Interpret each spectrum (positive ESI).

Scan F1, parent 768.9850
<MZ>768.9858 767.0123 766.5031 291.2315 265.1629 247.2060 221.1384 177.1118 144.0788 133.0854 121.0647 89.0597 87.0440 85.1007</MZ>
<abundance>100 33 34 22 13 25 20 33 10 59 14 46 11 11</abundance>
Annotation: Small ions: 89.0597 C4H9O2+, 87.0440 C4H7O2+, 85.1007 C6H13+. Formula: undetermined. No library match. It comes off at 6.2 min.

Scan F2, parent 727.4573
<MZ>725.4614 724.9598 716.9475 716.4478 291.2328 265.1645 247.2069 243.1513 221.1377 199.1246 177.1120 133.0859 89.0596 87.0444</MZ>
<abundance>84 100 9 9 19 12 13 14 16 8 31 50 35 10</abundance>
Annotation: Small ions: 89.0596 C4H9O2+, 87.0444 C4H7O2+. Formula: undetermined. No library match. It comes off at 6.2 min.

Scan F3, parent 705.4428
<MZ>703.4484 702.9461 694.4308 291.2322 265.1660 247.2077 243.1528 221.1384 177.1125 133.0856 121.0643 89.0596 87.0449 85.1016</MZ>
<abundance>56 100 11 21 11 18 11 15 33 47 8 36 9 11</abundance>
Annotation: Small ions: 89.0596 C4H9O2+, 85.1016 C6H13+. Formula: undetermined. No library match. It comes off at 6.2 min.

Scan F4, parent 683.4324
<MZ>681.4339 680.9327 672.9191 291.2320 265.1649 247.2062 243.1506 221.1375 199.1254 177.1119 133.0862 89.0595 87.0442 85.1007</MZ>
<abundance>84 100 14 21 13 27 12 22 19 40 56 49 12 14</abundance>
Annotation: Best ion formula, uncertain: C35H64NaO11+. This scan alone may not settle the call. It comes off at 6.2 min.
Structure candidates for C35H64O11 [M+Na]+, most likely first: 0.15 CCCCCCCCCc1ccc(OCCOCCOCCOCCOCCOCCOCCOCCOCCOCCO)cc1; 0.06 CC(C)(C)CC(C)(C)c1ccc(OCCOCCCOCCOCCOCCOCCOCCOCCOCCOCCO)cc1 (in silico); 0.05 CCCCCCCCCc1ccccc1OCCOCCOCCOCCOCCOCCOCCOCCOCCOCCO; 0.74 not listed
Peak assignments: 291.2320 C19H31O2+; 265.1649 C12H25O6+; 247.2062 C17H27O+; 221.1375 C10H21O5+; 89.0595 C4H9O2+; 87.0442 C4H7O2+; 85.1007 C6H13+

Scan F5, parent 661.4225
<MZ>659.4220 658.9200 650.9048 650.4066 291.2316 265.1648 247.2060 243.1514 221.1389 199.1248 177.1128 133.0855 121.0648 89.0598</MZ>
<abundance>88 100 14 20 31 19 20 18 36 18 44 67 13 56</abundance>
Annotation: Small ions: 121.0648 C8H9O+, 89.0598 C4H9O2+. Formula: undetermined. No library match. It comes off at 6.2 min.

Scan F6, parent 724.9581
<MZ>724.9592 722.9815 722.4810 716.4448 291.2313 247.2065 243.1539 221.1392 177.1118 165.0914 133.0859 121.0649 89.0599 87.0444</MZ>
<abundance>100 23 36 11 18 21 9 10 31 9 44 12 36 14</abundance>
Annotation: Small ions: 165.0914 C10H13O2+, 121.0649 C8H9O+, 89.0599 C4H9O2+, 87.0444 C4H7O2+. Formula: undetermined. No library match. It comes off at 6.2 min.

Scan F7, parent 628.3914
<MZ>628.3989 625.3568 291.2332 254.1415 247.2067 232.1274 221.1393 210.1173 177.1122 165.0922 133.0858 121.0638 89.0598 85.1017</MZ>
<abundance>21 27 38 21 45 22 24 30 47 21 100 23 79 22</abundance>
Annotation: Small ions: 89.0598 C4H9O2+, 85.1017 C6H13+. Formula: undetermined. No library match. It comes off at 6.2 min.

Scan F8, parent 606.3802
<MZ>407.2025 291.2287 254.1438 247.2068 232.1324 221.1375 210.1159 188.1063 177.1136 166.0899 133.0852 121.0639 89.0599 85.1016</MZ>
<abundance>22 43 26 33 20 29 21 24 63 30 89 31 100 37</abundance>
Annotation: Best ion formula, uncertain: C28H57NNaO11+. This ion alone may not settle the call. It comes off at 6.2 min.
Peak assignments: 291.2287 C17H32NaO2+; 232.1324 C14H18NO2+; 221.1375 C10H21O5+; 188.1063 C12H14NO+; 121.0639 C8H9O+; 89.0599 C4H9O2+; 85.1016 C6H13+

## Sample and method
Organism: Homo sapiens
MS platform: maXis impact HD
Material: stool (fecal swab)
Extract: 90% ethanol-water
Method: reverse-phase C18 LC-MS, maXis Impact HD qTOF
Dataset: American Gut Phase 1 - Metabolomics
